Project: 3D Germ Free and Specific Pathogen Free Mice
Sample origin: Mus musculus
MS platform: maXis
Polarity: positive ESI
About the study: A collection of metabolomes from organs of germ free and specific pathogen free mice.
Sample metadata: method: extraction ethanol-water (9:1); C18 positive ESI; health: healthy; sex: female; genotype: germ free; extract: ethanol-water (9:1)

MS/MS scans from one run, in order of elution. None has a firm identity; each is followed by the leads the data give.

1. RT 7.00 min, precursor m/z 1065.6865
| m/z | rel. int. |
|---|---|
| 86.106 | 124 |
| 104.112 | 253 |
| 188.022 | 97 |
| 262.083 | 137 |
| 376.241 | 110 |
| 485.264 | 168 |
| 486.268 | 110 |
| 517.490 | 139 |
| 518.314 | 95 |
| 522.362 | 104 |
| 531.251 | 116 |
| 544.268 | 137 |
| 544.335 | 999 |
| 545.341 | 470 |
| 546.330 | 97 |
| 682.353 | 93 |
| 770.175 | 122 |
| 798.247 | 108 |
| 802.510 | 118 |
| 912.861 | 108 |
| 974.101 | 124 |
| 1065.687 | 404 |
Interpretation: Ion formula probably C52H104N2NaO14P2+. This ion alone may not settle the call. Much of the strong signal is not assigned to this ion.

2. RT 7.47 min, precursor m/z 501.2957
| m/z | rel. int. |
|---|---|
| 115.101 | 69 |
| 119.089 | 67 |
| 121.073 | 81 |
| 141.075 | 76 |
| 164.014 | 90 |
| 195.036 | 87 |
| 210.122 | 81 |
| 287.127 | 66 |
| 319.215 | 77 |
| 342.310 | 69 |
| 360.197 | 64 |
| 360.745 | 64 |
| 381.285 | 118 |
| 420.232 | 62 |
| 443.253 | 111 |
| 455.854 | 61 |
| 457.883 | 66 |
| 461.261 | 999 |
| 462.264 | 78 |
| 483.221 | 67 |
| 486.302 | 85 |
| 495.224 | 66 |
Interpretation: Ion formula probably C24H47NaO7P+. This ion alone may not settle the call.
Assigned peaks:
  461.261 C21H43NaO7P+ (loss of C3H4)

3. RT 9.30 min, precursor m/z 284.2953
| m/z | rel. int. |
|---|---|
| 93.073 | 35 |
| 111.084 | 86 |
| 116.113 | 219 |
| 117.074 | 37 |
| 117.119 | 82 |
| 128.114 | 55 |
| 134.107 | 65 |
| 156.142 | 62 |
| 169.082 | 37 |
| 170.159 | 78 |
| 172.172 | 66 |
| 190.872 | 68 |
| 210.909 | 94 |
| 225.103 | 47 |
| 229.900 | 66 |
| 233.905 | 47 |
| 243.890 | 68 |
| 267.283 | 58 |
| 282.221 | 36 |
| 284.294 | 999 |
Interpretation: Ion formula probably C18H38NO+. This scan alone may not settle the call.

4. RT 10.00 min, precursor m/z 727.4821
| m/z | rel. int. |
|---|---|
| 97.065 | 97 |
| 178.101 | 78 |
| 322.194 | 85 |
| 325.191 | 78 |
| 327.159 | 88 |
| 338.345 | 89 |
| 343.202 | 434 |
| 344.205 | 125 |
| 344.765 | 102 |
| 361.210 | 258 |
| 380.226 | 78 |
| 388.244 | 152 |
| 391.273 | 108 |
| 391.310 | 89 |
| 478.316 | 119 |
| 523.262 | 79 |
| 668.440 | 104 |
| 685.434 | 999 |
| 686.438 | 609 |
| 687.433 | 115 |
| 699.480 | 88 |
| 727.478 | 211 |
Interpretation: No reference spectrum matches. Formula: undetermined. Precursor loses C3H6 to 685.434. Small ions: 97.065 C6H9O+.

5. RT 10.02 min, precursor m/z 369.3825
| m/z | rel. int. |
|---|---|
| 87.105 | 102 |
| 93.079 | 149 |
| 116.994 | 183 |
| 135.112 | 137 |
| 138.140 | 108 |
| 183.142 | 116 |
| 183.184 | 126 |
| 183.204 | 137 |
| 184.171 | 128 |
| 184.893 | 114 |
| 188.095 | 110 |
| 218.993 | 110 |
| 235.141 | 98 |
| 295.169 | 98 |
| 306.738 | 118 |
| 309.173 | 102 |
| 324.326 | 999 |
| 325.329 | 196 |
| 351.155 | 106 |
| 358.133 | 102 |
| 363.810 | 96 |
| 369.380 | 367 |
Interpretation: Ion formula probably C23H49N2O+.

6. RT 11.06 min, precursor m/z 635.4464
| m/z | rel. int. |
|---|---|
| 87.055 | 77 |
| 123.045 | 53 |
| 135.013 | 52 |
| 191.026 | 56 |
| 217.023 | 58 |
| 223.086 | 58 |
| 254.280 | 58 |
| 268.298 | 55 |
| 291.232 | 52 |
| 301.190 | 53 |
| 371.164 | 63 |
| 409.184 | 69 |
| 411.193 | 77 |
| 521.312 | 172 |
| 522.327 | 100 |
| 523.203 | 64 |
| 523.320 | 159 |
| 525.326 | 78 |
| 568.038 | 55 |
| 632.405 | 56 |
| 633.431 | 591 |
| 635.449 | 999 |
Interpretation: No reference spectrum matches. Formula: undetermined. Small ions: 123.045 C7H7O2+, 87.055 C3H7N2O+.
